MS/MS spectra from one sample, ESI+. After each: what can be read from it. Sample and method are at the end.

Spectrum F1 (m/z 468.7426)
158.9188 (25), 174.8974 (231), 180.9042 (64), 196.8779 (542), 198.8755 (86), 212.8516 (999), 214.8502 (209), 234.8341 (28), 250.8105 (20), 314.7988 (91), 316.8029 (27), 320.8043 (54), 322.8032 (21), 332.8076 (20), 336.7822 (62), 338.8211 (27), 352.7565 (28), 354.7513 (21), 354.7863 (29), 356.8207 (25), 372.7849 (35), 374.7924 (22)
Likely inorganic or metal-containing ion. (p = 0.80). Observed at 14 s.

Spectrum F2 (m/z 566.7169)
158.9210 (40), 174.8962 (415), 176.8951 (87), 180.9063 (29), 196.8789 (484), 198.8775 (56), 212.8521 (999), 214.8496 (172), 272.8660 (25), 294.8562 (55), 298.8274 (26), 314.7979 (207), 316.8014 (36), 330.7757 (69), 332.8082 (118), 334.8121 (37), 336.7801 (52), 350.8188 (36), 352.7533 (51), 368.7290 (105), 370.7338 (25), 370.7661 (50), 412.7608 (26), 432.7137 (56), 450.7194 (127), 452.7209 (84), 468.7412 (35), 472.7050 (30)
Likely inorganic or metal-containing ion. (p = 0.80). Observed at 14 s.

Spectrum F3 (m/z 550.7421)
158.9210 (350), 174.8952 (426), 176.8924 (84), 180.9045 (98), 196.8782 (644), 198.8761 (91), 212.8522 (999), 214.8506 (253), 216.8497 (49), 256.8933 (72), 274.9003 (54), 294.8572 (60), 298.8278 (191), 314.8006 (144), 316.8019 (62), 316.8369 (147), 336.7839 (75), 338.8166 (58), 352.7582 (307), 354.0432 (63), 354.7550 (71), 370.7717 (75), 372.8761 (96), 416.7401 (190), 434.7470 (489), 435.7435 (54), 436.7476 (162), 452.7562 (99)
Likely inorganic or metal-containing ion. (p = 0.65). Observed at 15 s.

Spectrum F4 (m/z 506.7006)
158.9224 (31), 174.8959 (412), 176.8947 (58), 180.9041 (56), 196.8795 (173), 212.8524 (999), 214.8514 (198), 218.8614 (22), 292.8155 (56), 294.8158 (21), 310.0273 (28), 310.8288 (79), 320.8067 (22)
Likely inorganic or metal-containing ion. (p = 0.65). Observed at 15 s.

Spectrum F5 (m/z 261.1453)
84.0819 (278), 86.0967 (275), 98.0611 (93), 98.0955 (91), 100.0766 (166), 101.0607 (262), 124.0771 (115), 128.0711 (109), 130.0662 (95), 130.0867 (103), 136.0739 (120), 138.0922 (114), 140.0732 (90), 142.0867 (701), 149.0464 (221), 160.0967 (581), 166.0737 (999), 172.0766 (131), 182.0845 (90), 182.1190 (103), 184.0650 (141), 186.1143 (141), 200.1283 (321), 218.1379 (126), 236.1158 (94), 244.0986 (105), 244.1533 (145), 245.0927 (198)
Likely formula C11H20N2O5 ([M+H]+, ion C11H21N2O5+). A better scan would help confirm this. (p = 0.76). Observed at 24 s.
Peaks: 84.0819 C5H10N+ loss of C6H11NO5; 86.0967 C5H12N+ loss of C6H9NO5; 98.0611 C5H8NO+ loss of C6H13NO4; 100.0766 C5H10NO+ loss of C6H11NO4; 101.0607 C5H9O2+ loss of C6H12N2O3; 124.0771 C7H10NO+ loss of C4H11NO4; 128.0711 C6H10NO2+ loss of C5H11NO3; 130.0662 C9H8N+ loss of C2H13NO5; 130.0867 C6H12NO2+ loss of C5H9NO3; 138.0922 C8H12NO+ loss of C3H9NO4; 142.0867 C7H12NO2+ loss of C4H9NO3; 160.0967 C7H14NO3+ loss of C4H7NO2; 166.0737 C8H10N2O2+•; 172.0766 C11H10NO+ loss of H11NO4; 182.1190 C10H16NO2+ loss of CH5NO3; 200.1283 C10H18NO3+ loss of CH3NO2

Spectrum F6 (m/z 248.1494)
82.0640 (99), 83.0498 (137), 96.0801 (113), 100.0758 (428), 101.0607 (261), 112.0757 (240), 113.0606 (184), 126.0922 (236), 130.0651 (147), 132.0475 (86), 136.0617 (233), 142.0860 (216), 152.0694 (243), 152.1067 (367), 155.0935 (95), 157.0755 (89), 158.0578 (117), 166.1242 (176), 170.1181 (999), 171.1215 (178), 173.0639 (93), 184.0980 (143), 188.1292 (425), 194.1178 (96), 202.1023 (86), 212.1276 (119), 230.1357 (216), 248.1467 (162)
Ion formula probably C11H22NO5+. (p = 0.68). Observed at 25 s.
Peaks: 83.0498 C5H7O+ loss of C6H15NO4; 100.0758 C5H10NO+ loss of C6H12O4; 101.0607 C5H9O2+ loss of C6H13NO3; 112.0757 C6H10NO+ loss of C5H12O4; 113.0606 C6H9O2+ loss of C5H13NO3; 126.0922 C7H12NO+ loss of C4H10O4; 130.0651 C9H8N+ loss of C2H14O5; 136.0617 C4H10NO4+ loss of C7H12O; 142.0860 C7H12NO2+ loss of C4H10O3; 152.1067 C9H14NO+ loss of C2H8O4; 166.1242 C10H16NO+ loss of CH6O4; 170.1181 C9H16NO2+ loss of C2H6O3; 184.0980 C9H14NO3+ loss of C2H8O2; 188.1292 C9H18NO3+ loss of C2H4O2; 194.1178 C11H16NO2+ loss of 3 H2O

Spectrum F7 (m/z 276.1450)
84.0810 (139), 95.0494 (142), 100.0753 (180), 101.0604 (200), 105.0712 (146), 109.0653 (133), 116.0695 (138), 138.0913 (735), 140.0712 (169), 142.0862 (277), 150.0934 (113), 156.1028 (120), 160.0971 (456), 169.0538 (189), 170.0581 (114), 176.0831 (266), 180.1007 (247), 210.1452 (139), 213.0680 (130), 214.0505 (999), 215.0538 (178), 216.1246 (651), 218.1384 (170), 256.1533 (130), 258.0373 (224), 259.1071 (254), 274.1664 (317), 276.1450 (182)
Likely formula C12H21NO6 ([M+H]+, ion C12H22NO6+). A better scan would help confirm this. (p = 0.71). Observed at 26 s.
Peaks: 84.0810 C5H10N+ loss of C7H12O6; 95.0494 C6H7O+ loss of C6H15NO5; 100.0753 C5H10NO+ loss of C7H12O5; 101.0604 C5H9O2+ loss of C7H13NO4; 105.0712 C8H9+ loss of C4H13NO6; 109.0653 C7H9O+ loss of C5H13NO5; 138.0913 C8H12NO+ loss of C4H10O5; 140.0712 C7H10NO2+ loss of C5H12O4; 142.0862 C7H12NO2+ loss of C5H10O4; 156.1028 C8H14NO2+ loss of C4H8O4; 160.0971 C7H14NO3+ loss of C5H8O3; 170.0581 C8H10O4+•; 176.0831 C11H12O2+•; 216.1246 C10H18NO4+ loss of C2H4O2; 276.1450 C12H22NO6+ (precursor)

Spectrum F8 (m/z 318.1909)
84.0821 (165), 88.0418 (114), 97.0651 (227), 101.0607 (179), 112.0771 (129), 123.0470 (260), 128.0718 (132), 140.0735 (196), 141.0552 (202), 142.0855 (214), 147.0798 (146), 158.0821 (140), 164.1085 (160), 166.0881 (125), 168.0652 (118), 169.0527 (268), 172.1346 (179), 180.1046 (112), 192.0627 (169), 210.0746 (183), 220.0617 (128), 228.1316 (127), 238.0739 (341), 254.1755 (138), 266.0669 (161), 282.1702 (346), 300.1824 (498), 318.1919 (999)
Ion formula probably C15H28NO6+. A better scan would help confirm this. (p = 0.85). Observed at 29 s.
Peaks: 84.0821 C5H10N+; 97.0651 C6H9O+; 101.0607 C5H9O2+; 112.0771 C6H10NO+; 128.0718 C6H10NO2+ loss of C9H18O4; 141.0552 C7H9O3+ loss of C8H19NO3; 158.0821 C7H12NO3+ loss of C8H16O3; 164.1085 C10H14NO+ loss of C5H14O5; 168.0652 C8H10NO3+ loss of C7H18O3; 172.1346 C9H18NO2+ loss of C6H10O4; 254.1755 C14H24NO3+ loss of CH2O2 + H2O; 282.1702 C15H24NO4+ loss of 2 H2O; 300.1824 C15H26NO5+ loss of H2O; 318.1919 C15H28NO6+ (precursor)

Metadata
Organism: Ceratotherium simum simum
MS platform: maXis
Study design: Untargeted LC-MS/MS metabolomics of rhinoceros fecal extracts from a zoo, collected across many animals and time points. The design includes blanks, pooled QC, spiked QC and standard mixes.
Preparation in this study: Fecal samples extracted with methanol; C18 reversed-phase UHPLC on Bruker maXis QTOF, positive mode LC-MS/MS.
Sample metadata: extract: methanol; method: C18 UHPLC, Bruker maXis QTOF, positive mode; material: feces
Study: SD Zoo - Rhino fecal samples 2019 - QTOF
